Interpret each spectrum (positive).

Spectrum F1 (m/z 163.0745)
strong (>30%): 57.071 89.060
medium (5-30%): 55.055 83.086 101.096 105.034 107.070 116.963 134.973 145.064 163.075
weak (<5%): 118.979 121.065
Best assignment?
Ion formula C10H11O2+; adduct and structure open. May be an in-source fragment. RT 900 s.

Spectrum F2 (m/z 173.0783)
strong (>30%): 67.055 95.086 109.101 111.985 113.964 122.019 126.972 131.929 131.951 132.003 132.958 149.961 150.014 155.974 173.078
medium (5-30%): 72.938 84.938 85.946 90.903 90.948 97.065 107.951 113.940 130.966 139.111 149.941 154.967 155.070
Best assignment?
Best ion formula, uncertain: C6H14NaO4+. This ion alone may not settle the call. Much of the strong signal is not assigned to this ion. RT 900 s.

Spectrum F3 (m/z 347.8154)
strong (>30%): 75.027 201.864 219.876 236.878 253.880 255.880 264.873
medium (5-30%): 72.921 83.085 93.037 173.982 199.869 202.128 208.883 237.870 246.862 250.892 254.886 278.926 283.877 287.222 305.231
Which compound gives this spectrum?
Likely inorganic or metal-containing ion. Confidence 0.65. RT 874 s.

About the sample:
The study covers: Bacteria, Fungi
Mass spectrometer: Q Exactive Plus
Study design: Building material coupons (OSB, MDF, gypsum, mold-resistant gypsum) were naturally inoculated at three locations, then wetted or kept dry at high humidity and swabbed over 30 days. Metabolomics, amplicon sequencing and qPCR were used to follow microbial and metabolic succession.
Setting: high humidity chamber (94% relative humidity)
Material: building material coupon swab
Project: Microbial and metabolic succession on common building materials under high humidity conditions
Keywords: metabolomics, built environment
